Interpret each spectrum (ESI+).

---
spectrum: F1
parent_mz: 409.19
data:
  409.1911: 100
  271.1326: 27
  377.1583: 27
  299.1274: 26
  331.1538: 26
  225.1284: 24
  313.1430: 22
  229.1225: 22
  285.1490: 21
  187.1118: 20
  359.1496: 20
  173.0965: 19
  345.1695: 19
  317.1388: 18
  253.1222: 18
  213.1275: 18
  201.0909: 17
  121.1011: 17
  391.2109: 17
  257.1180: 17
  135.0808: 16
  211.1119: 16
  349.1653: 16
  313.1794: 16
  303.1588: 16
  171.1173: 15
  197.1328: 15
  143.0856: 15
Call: Probably not a sample metabolite as such: calcium adduct ion, CaC18H34O6Na+. Retention time: 479 s.

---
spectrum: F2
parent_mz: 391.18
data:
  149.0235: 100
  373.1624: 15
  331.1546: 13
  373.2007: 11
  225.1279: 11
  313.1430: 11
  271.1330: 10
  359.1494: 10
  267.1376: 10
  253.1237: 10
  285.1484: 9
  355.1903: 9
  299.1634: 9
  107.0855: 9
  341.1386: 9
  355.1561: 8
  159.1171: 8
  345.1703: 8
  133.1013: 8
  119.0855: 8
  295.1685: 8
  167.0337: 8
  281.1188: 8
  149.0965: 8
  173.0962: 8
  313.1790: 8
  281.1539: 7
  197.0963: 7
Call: Small ions: 159.1171 C12H15+, 149.0965 C10H13O+, 133.1013 C10H13+, 119.0855 C9H11+, 107.0855 C8H11+. Retention time: 457 s.

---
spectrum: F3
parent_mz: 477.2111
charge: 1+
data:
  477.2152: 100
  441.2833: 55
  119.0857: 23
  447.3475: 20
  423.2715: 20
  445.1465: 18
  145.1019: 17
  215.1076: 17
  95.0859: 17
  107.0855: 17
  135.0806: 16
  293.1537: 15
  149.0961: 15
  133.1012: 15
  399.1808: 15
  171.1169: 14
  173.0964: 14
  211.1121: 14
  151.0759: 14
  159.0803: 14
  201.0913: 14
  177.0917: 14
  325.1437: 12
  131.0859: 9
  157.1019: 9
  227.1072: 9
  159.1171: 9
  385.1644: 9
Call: Small ions: 159.1171 C12H15+, 135.0806 C9H11O+, 133.1012 C10H13+, 131.0859 C10H11+, 119.0857 C9H11+, 107.0855 C8H11+, 95.0859 C7H11+. Retention time: 458 s.

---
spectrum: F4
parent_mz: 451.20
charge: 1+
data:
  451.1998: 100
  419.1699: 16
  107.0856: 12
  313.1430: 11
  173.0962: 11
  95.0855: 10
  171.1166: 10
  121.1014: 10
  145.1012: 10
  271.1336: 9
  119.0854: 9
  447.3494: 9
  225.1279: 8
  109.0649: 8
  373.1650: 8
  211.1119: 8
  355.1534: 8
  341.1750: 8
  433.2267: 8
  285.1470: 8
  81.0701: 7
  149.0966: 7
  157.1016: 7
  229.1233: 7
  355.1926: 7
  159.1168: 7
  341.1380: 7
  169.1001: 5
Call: Small ions: 159.1168 C12H15+, 149.0966 C10H13O+, 121.1014 C9H13+, 119.0854 C9H11+, 109.0649 C7H9O+, 107.0856 C8H11+, 95.0855 C7H11+, 81.0701 C6H9+. Retention time: 487 s.

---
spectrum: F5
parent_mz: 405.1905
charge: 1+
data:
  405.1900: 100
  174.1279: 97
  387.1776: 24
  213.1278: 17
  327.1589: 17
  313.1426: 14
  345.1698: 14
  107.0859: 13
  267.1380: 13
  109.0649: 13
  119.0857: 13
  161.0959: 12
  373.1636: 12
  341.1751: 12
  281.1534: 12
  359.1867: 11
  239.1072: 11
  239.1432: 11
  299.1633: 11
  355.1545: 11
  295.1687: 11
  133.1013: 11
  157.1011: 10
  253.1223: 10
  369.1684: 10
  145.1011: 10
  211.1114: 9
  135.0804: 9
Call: Small ions: 174.1279 C12H16N+, 133.1013 C10H13+, 119.0857 C9H11+, 109.0649 C7H9O+, 107.0859 C8H11+. Retention time: 471 s.

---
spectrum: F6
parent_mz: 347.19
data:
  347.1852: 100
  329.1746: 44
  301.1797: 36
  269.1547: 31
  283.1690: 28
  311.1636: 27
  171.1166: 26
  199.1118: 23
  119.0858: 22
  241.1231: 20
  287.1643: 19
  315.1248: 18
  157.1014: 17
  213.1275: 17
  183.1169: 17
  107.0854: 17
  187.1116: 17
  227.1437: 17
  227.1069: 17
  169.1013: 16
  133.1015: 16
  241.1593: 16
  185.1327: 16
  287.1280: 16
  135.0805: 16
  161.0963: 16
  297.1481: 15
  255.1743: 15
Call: Probably not a sample metabolite as such: calcium adduct ion, CaC16H34NO2Cl+. Retention time: 489 s.

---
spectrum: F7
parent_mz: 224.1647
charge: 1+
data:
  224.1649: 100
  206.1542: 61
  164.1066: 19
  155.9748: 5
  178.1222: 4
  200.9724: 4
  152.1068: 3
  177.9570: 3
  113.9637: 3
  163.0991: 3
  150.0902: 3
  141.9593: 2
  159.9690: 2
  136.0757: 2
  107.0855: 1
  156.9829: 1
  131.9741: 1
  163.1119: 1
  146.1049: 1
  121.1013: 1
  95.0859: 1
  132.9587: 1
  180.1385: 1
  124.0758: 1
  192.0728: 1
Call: Unknown. Retention time: 479 s.

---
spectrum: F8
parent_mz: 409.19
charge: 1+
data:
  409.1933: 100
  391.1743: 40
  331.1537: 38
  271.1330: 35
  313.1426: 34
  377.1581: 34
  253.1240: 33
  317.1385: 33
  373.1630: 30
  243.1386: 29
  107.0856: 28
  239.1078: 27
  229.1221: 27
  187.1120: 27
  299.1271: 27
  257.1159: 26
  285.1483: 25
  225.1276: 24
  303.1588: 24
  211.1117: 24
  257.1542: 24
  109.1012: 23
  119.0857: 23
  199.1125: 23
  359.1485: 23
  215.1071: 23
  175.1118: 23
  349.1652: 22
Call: Probably not a sample metabolite as such: calcium adduct ion, CaC17H36NO5Cl+. Retention time: 473 s.

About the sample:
Source given for the study: environmental samples
Mass spectrometer: Q Exactive
Method: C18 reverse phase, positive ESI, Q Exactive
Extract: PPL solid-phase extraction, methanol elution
Latitude and longitude as deposited: 34.85 N, 121.48 W
Material: seawater dissolved organic matter
Project: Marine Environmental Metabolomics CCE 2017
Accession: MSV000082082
